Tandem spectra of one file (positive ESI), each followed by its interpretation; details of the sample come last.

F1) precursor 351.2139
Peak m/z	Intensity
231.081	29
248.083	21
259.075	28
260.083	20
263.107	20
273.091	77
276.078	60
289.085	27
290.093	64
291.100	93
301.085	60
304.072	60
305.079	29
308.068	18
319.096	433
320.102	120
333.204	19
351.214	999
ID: Best ion formula, uncertain: C18H32NaO5+. This scan alone may not settle the call. Retention time: 289 s.

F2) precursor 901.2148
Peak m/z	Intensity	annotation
78.995	54	C3H4K+
114.918	59
133.065	388	C9H9O+
147.044	999	C9H7O2+
177.054	74	C10H9O3+
223.060	142	C11H11O5+
351.122	99	C21H19O5+
383.150	275	C22H23O6+
561.061	76
660.128	72
ID: [M+K]+ of C40H46O21; a weak lead is COc1cc(C=CC(=O)OCC2OC(COC(C)=O)(OC3OC(COC(C)=O)C(O)C(OC(C)=O)C3OC(C)=O)C(OC(=O)C=Cc3ccc(O)c(OC)c3)C2O)ccc1O or something close to it. Likely class: Carboxylic acids and derivatives. This ion alone may not settle the call. Estimated probability 0.52. Retention time: 289 s.

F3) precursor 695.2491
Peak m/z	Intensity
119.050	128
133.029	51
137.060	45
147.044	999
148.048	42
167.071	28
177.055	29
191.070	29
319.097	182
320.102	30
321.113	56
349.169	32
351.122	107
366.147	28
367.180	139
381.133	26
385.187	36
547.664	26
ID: Formula candidates: C28H43N2O18+ (90% of fragment height). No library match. Retention time: 290 s.

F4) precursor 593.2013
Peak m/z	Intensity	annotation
131.049	197	C9H7O+
147.044	407	C9H7O2+
148.047	114
151.040	327	C8H7O3+
163.074	62	C10H11O2+
167.071	83	C9H11O3+
173.060	63	C11H9O2+
175.075	78	C11H11O2+
177.055	266	C10H9O3+
181.048	62
191.070	999	C11H11O3+
192.078	286	C11H12O3+•
207.066	56	C11H11O4+
257.825	58
301.106	782	C17H17O5+
329.103	73	C18H17O6+
397.126	58
561.175	250	C31H29O10+ (CH4O lost)
ID: Best ion formula, uncertain: C32H33O11+. This ion alone may not settle the call. Estimated probability 0.53. Retention time: 292 s.

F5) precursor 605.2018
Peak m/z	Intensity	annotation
105.070	74	C8H9+
119.049	75	C8H7O+
133.064	178	C9H9O+
147.044	999	C9H7O2+
161.060	590	C10H9O2+
176.044	153
177.055	185	C10H9O3+
184.049	148
191.070	132	C11H11O3+
192.078	47
193.086	193	C11H13O3+
215.067	280
221.080	298	C12H13O4+
307.094	64
339.122	136	C20H19O5+
367.115	260
441.152	51
535.650	42
ID: Best ion formula, uncertain: C33H33O11+. Estimated probability 0.70. Retention time: 292 s.

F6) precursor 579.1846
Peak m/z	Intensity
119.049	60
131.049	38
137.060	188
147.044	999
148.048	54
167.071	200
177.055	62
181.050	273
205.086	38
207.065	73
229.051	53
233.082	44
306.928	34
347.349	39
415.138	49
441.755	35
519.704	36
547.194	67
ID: Small ions: 167.071 C9H11O3+, 137.060 C8H9O2+. No formula scored well. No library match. Retention time: 293 s.

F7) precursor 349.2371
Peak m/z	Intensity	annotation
57.034	337	C3H5O+
81.070	410	C6H9+
93.070	466	C7H9+
95.086	335	C7H11+
105.070	474	C8H9+
119.085	451	C9H11+
131.085	488	C10H11+
133.101	399	C10H13+
145.101	759	C11H13+
147.117	472	C11H15+
157.101	311	C12H13+
159.117	966	C12H15+
173.133	316	C13H17+
219.174	416	C15H23O+
239.179	372	C18H23+
257.190	796	C18H25O+ (C3H8O3 lost)
275.200	551	C18H27O2+ (C3H6O2 lost)
349.238	999	C21H33O4+ (precursor)
ID: Tentatively the lipid MG 18:4;O (C21H34O5, [M+H-H2O]+). Estimated probability 0.54. Retention time: 293 s.

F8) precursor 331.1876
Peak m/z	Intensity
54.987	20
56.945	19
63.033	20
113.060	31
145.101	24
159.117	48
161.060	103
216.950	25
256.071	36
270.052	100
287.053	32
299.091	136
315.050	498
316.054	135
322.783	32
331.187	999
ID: Best ion formula, uncertain: C18H28NaO4+. This ion alone may not settle the call. Retention time: 293 s.

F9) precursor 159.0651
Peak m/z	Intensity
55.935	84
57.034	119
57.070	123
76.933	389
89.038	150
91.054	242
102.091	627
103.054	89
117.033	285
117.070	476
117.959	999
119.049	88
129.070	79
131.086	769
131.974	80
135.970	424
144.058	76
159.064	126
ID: Reads as inorganic or metal-containing ion. This scan alone may not settle the call. Estimated probability 0.78. Retention time: 296 s.

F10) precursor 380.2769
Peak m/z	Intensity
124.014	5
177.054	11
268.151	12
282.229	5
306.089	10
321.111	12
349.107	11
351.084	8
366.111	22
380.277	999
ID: The ion is C20H39NNaO4+. This ion alone may not settle the call. Retention time: 297 s.

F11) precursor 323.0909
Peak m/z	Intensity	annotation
81.070	41
207.080	44	C15H11O+
219.081	163	C16H11O+
235.075	184	C16H11O2+ (C3H4O3 lost)
247.076	269	C17H11O2+ (C2H4O3 lost)
262.062	95	C17H10O3+•
263.070	184	C17H11O3+ (C2H4O2 lost)
264.077	129
265.086	169	C17H13O3+ (C2H2O2 lost)
267.101	41	C17H15O3+ (C2O2 lost)
277.085	428	C18H13O3+ (CH2O2 lost)
279.101	86	C18H15O3+ (CO2 lost)
279.193	97
291.064	110
291.100	44
295.094	164
308.067	37
323.091	999	C19H15O5+ (precursor)
ID: Ion C19H15O5+, likely [M+H]+ of C19H14O5; structure open. Estimated probability 0.75. Retention time: 298 s.

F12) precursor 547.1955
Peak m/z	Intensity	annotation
107.049	46	C7H7O+
119.049	126	C8H7O+
137.059	32
147.044	999	C9H7O2+
148.048	63
161.060	21
167.070	82	C9H11O3+
229.085	49	C14H13O3+
231.101	69	C14H15O3+
263.105	34
291.101	45	C19H15O3+
308.104	21
319.096	37
323.127	40
351.123	71	C21H19O5+
368.126	35
383.149	262	C22H23O6+
ID: Ion C31H31O9+, likely [M+H]+ of C31H30O9; structure open. Estimated probability 0.74. Retention time: 299 s.

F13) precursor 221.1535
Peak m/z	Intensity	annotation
79.054	147	C6H7+
81.070	135	C6H9+
91.054	199	C7H7+
93.070	184	C7H9+
95.085	236	C7H11+
105.070	530	C8H9+
107.085	138	C8H11+
109.101	144	C8H13+
119.085	793	C9H11+
133.101	351	C10H13+ (C4H8O2 lost)
147.044	999
147.080	155	C10H11O+ (C4H10O lost)
147.117	138	C11H15+ (C3H6O2 lost)
151.075	337	C9H11O2+ (C5H10 lost)
165.091	162	C10H13O2+ (C4H8 lost)
175.148	921	C13H19+ (CH2O2 lost)
203.143	190	C14H19O+ (H2O lost)
221.154	436	C14H21O2+ (precursor)
ID: The ion is C14H21O2+. Estimated probability 1.00. Retention time: 299 s.

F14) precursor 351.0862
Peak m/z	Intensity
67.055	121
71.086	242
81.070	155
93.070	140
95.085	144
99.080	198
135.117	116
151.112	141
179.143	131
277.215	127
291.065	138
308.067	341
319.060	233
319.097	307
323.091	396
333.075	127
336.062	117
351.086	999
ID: Best ion formula, uncertain: C20H15O6+. Retention time: 299 s.

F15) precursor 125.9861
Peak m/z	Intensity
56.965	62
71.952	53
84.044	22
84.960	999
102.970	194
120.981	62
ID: Probably not a sample metabolite as such: calcium adduct ion, CaC3H4NO2+. Estimated probability 0.65. Retention time: 300 s.

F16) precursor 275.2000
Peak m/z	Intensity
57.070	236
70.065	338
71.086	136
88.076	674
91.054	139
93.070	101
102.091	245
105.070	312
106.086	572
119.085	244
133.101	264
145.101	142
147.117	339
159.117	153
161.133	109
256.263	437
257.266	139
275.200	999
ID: Small ions: 161.133 C12H17+, 159.117 C12H15+, 147.117 C11H15+, 145.101 C11H13+, 133.101 C10H13+, 119.085 C9H11+, 105.070 C8H9+, 93.070 C7H9+, 91.054 C7H7+, 71.086 C5H11+, 70.065 C4H8N+, 57.070 C4H9+. Commonly read as 91.054 (benzyl or tropylium), 70.065 (proline immonium), though other structures fit. No formula scored well. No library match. Retention time: 300 s.

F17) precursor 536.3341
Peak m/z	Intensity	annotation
86.097	67	C5H12N+
104.107	665	C5H14NO+
107.912	60
114.059	70
147.044	128	C9H7O2+
184.073	999	C5H15NO4P+
195.175	89	C13H23O+
365.403	75
457.712	73
ID: Tentatively the lipid LPC 18:2;O (C26H50NO8P, [M+H]+). Estimated probability 0.92. Retention time: 301 s.

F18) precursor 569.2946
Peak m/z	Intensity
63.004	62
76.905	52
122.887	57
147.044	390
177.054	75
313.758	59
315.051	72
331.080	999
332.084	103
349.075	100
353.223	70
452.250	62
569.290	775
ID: Formula candidates: C28H42N4NaO7+ (71% of fragment height). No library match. Retention time: 301 s.

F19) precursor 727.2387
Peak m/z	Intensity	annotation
119.049	112	C8H7O+
128.910	28
137.059	54	C8H9O2+
147.044	999	C9H7O2+
148.046	28
166.077	33
167.070	126	C9H11O3+
177.054	36
245.080	506	C14H13O4+
246.084	33
264.076	31
339.122	36
367.114	31
384.119	43
399.143	44	C22H23O7+
427.725	29
614.083	32
651.710	30
ID: Ion C40H39O13+, likely [M+H]+ of C40H38O13; structure open. Estimated probability 0.71. Retention time: 301 s.
Ranked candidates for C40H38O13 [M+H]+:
- COc1cc(C2OC(c3cc(OC)c(O)c(OC)c3)C(COC(=O)C=Cc3ccc(O)cc3)C2COC(=O)C=Cc2ccc(O)cc2)cc(C=O)c1O (0.10)
- other (0.90)

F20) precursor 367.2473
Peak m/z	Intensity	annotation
81.070	135	C6H9+
95.049	55	C6H7O+
95.086	96	C7H11+
107.086	61	C8H11+
111.081	59	C7H11O+
119.049	58	C8H7O+
147.044	999	C9H7O2+
207.066	113
275.200	251	C18H27O2+ (C3H8O3 lost)
289.085	61
292.073	55
293.212	164	C18H29O3+ (C3H6O2 lost)
307.097	129
317.081	54
335.054	54
335.091	575
336.096	95
367.248	546	C21H35O5+ (precursor)
ID: The ion is C21H35O5+. This scan alone may not settle the call. Estimated probability 0.95. Retention time: 302 s.

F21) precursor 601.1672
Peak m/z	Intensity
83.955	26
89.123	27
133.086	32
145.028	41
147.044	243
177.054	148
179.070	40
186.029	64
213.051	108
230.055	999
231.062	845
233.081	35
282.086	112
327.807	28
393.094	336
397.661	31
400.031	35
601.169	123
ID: No formula scored well. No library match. Retention time: 302 s.

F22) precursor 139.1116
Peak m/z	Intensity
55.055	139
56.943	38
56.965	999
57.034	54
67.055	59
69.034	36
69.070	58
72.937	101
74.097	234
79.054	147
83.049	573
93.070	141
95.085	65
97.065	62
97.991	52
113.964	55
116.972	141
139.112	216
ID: Ion C9H15O+, likely [M+H]+ of C9H14O; structure open. Some main peaks are unassigned, so the spectrum may be mixed. Retention time: 303 s.

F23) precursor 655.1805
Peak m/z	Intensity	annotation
60.031	29
119.049	55	C8H7O+
133.065	80	C9H9O+
137.059	333	C8H9O2+
147.044	999	C9H7O2+
220.022	38
327.892	35
331.081	721	C17H15O7+
332.083	61
355.082	336
491.134	226	C27H23O9+
ID: Ion C36H31O12+, likely [M+H]+ of C36H30O12; structure open. Estimated probability 0.70. Retention time: 304 s.

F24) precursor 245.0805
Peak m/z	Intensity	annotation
55.014	22
82.986	24
83.961	25
105.054	27
125.096	25
157.064	43	C11H9O+ (C3H4O3 lost)
174.066	32
184.051	103	C12H8O2+•
185.060	55	C12H9O2+ (C2H4O2 lost)
202.062	41	C12H10O3+•
212.047	58	C13H8O3+•
230.057	123	C13H10O4+•
245.080	999	C14H13O4+ (precursor)
ID: Ion C14H13O4+, likely [M+H]+ of C14H12O4; structure open. Estimated probability 0.87. Retention time: 304 s.

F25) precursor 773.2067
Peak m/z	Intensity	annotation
117.034	49	C8H5O+
145.028	367	C9H5O2+
147.044	27
149.060	22
177.055	999	C10H9O3+
178.058	44
251.091	77	C13H15O5+
315.086	27
341.067	21
462.094	112	C25H18O9+•
ID: Best ion formula, uncertain: C40H37O16+. Estimated probability 0.52. Retention time: 305 s.

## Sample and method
Source given for the study: C57BL/6N
Acquired on: Q Exactive
Latitude and longitude as deposited: 42.06 N, 87.67 W
Method: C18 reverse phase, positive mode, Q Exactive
Material: rodent bedding
Time: necropsy
Extract: methanol-water (1:1)
Project: ONR Primary - Stool
